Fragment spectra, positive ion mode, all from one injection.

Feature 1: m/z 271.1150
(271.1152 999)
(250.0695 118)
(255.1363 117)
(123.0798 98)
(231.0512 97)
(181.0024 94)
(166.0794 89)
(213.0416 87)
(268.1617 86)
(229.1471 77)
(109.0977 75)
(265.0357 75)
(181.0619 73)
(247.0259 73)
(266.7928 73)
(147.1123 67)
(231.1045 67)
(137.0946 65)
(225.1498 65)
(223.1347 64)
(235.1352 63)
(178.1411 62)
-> Tentative composition C11H20NaO6+. Another ion of the same compound would help confirm this. It comes off at 164 s.

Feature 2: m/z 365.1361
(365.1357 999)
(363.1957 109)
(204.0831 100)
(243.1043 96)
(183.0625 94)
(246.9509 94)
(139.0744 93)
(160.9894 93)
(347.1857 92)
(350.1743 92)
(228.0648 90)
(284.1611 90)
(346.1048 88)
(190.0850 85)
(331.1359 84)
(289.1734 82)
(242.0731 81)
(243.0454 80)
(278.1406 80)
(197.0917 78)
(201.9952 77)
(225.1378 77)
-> Ion formula C20H22NaO5+; adduct and structure open. Another ion of the same compound would help confirm this. It comes off at 166 s.

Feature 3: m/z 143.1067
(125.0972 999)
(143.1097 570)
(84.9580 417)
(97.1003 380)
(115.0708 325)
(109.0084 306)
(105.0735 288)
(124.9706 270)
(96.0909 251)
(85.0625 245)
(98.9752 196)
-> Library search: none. Formula: undetermined. Precursor loses CH2O2 to 97.1003. By mass alone: 125.0972 C8H13O+, 97.1003 C7H13+. It comes off at 173 s.

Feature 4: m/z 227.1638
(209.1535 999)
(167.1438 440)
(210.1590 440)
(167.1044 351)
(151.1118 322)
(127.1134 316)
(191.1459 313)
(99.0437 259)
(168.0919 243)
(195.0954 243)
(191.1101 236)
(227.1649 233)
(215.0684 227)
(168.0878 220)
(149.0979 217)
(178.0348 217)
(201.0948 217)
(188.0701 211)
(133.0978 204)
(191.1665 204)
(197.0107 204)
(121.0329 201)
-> Tentative composition C13H23O3+. Some main peaks are unassigned, so the spectrum may be mixed. It comes off at 174 s.

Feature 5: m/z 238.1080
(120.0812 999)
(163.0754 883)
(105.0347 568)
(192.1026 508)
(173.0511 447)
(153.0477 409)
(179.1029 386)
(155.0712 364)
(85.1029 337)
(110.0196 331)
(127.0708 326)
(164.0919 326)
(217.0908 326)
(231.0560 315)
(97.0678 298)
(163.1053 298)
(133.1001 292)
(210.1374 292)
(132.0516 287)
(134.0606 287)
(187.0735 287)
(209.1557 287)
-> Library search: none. Candidate ion formulas, none certain: C12H16NO4+ (score 0.72, explains 45%). If right, neutral C12H15NO4, [M+H]+. Under C12H16NO4+: peaks explained: 192.1026 C11H14NO2+, 163.0754 C10H11O2+, 155.0712 C8H11O3+, 134.0606 C8H8NO+, 133.1001 C10H13+, 120.0812 C8H10N+, 105.0347 C7H5O+. Precursor loses CH2O2 to 192.1026, C2H5NO2 to 163.0754. It comes off at 174 s.

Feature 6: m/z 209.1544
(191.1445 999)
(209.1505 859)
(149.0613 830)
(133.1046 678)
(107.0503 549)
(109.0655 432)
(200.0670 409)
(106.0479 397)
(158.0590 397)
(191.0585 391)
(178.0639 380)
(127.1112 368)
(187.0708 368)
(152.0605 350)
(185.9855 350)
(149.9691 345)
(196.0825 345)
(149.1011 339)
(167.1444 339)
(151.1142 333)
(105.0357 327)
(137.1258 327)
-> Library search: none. Formula: undetermined. Precursor loses H2O to 191.1445, C2H2O to 167.1444. By mass alone: 167.1444 C11H19O+, 107.0503 C7H7O+. It comes off at 174 s.

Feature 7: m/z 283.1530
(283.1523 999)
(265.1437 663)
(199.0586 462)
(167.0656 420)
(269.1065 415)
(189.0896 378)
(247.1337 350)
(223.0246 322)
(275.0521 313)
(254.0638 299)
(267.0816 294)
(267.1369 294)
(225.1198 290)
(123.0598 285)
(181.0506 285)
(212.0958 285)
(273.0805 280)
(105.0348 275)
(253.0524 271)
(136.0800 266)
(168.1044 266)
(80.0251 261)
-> Tentative composition C15H23O5+. This scan alone may not settle the call. Some main peaks are unassigned, so the spectrum may be mixed. It comes off at 175 s.

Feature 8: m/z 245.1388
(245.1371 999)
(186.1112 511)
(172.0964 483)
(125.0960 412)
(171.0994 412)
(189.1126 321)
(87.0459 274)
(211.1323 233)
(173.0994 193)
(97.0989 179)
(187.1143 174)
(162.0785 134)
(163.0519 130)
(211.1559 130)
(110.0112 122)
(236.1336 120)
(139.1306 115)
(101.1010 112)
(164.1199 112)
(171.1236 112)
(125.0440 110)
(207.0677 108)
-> Tentative composition C12H21O5+. This scan alone may not settle the call. Some main peaks are unassigned, so the spectrum may be mixed. It comes off at 178 s.

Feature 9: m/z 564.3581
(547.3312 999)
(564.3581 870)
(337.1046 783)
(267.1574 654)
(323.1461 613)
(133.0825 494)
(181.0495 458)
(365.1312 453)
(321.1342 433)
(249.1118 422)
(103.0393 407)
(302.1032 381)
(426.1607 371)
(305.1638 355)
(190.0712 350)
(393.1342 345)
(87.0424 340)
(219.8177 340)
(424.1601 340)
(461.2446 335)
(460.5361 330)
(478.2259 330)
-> Tentative composition C24H54NO13+. This scan alone may not settle the call. It comes off at 178 s.

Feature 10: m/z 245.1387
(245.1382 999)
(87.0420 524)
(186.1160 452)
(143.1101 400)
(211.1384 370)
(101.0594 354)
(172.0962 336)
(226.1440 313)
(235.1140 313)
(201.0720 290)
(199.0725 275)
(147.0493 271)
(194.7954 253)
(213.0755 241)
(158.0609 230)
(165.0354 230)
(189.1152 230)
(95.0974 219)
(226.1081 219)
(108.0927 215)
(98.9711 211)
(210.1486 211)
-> Ion formula C12H21O5+; adduct and structure open. This scan alone may not settle the call. Some main peaks are unassigned, so the spectrum may be mixed. It comes off at 181 s.

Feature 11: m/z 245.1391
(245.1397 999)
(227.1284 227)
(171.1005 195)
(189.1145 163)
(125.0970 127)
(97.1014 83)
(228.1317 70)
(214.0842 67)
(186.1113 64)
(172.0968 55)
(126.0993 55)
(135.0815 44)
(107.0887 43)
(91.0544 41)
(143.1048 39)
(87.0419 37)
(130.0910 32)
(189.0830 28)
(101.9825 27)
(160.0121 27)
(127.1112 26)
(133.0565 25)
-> Tentative composition C12H21O5+. It comes off at 183 s.
Peak assignments: m/z 245.1397 precursor; m/z 227.1284 C12H19O4+ (H2O lost); m/z 171.1005 C9H15O3+ (C3H6O2 lost); m/z 135.0815 C9H11O+ (C3H10O4 lost); m/z 127.1112 C8H15O+ (C4H6O4 lost); m/z 125.0970 C8H13O+ (C4H8O4 lost); m/z 97.1014 C7H13+ (C5H8O5 lost); m/z 91.0544 C7H7+ (C5H14O5 lost)

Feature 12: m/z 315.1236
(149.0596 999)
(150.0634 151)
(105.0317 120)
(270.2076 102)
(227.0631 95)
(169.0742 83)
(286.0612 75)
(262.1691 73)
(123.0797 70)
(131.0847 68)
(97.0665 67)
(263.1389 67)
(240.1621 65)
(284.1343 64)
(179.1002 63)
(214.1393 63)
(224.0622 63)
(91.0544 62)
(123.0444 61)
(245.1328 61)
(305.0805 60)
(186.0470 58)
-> Tentative composition C18H19O5+. It comes off at 185 s.
Peak assignments: m/z 149.0596 C9H9O2+ (C9H10O3 lost); m/z 131.0847 C10H11+ (C8H8O5 lost); m/z 123.0797 C8H11O+ (C10H8O4 lost); m/z 123.0444 C7H7O2+ (C11H12O3 lost); m/z 91.0544 C7H7+
Chance of each structure for C18H18O5 [M+H]+: Diethylene glycol dibenzoate, O=C(OCCOCCOC(=O)c1ccccc1)c1ccccc1 (0.21); something else (0.79)

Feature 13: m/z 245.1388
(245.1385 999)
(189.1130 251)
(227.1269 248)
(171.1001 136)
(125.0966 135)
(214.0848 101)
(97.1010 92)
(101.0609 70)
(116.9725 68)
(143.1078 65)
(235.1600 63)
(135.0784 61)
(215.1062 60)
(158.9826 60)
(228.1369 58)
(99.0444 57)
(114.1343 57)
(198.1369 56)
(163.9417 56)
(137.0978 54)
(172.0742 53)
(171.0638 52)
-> Tentative composition C12H21O5+. It comes off at 186 s.

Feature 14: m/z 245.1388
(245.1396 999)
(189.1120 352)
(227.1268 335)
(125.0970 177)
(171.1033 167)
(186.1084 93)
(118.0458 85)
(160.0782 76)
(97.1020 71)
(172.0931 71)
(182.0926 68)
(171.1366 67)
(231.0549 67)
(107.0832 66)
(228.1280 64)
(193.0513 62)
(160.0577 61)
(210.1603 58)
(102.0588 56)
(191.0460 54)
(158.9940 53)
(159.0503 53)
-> Tentative composition C12H21O5+. It comes off at 187 s.

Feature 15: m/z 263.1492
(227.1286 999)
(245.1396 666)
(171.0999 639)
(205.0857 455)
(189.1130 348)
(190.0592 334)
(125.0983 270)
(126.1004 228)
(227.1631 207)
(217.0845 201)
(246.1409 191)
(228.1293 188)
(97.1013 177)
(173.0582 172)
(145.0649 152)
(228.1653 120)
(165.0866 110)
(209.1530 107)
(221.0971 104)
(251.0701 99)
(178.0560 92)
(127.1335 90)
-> Likely the lipid MG 9:1;O2 (C12H22O6, [M+H]+). Some main peaks are unassigned, so the spectrum may be mixed. It comes off at 188 s.

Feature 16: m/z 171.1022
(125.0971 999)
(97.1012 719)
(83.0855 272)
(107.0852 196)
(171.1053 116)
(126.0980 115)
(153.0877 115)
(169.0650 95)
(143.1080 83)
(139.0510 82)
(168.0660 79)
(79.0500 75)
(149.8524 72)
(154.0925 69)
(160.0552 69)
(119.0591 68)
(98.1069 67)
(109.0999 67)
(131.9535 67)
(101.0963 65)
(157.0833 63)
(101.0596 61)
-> Ion formula C9H15O3+; adduct and structure open. This scan alone may not settle the call. It comes off at 192 s.
Peak assignments: m/z 143.1080 C8H15O2+ (CO lost); m/z 125.0971 C8H13O+ (CH2O2 lost); m/z 109.0999 C8H13+ (CH2O3 lost); m/z 107.0852 C8H11+ (CH2O2 + H2O lost); m/z 101.0963 C6H13O+ (C3H2O2 lost); m/z 101.0596 C5H9O2+ (C4H6O lost); m/z 97.1012 C7H13+ (C2H2O3 lost); m/z 83.0855 C6H11+ (C3H4O3 lost)

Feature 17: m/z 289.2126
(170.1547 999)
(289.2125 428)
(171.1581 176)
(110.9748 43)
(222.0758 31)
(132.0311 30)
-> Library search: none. Candidate ion formulas, none certain: C14H29N2O4+ (score 0.09, explains 30%). It comes off at 192 s.

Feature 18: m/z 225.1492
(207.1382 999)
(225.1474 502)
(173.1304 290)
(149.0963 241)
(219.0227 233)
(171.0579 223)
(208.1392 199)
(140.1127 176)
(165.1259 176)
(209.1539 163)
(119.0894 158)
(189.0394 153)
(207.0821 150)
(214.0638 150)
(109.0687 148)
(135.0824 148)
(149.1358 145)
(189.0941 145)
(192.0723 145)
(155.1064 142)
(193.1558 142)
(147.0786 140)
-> Ion formula C13H21O3+; adduct and structure open. Some main peaks are unassigned, so the spectrum may be mixed. It comes off at 193 s.

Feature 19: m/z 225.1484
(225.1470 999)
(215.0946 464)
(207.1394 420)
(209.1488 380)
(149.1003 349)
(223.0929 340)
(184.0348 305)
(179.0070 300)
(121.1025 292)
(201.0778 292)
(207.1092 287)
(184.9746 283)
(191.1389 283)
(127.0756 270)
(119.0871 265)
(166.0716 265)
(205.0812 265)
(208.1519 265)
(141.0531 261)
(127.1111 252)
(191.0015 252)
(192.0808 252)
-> Tentative composition C13H21O3+. Some main peaks are unassigned, so the spectrum may be mixed. It comes off at 195 s.

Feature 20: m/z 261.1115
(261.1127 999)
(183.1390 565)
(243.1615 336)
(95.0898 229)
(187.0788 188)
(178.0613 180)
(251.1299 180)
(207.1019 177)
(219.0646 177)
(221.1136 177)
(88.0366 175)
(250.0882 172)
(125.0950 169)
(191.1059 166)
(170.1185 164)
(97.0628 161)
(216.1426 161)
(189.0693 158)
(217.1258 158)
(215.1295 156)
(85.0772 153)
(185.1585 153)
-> Tentative composition C13H18NaO4+. Another ion of the same compound would help confirm this. Some main peaks are unassigned, so the spectrum may be mixed. It comes off at 198 s.

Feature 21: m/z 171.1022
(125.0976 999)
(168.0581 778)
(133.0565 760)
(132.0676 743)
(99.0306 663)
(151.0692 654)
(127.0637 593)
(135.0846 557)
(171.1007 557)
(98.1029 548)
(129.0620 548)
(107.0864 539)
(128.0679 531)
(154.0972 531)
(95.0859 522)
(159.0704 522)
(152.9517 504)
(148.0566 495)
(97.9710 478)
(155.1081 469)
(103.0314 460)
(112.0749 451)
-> C9H15O3+; most likely C9H14O3 as [M+H]+. No structure assigned. Some main peaks are unassigned, so the spectrum may be mixed. It comes off at 199 s.

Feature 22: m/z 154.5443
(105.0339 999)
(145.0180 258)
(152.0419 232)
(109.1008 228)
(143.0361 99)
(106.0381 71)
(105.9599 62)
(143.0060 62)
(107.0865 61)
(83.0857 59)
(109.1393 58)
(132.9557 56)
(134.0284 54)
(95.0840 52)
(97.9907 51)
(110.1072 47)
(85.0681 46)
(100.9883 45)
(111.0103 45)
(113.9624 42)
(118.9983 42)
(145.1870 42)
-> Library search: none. Formula: undetermined. It comes off at 201 s.

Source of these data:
Sample origin: Homo sapiens
Acquired on: maXis (Bruker Daltonics maXis series)
Preparation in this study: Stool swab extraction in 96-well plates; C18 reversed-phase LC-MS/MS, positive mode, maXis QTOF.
Material: human stool
Dataset: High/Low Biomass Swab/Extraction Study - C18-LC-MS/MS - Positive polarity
Tags: HighBiomass, LowBiomass
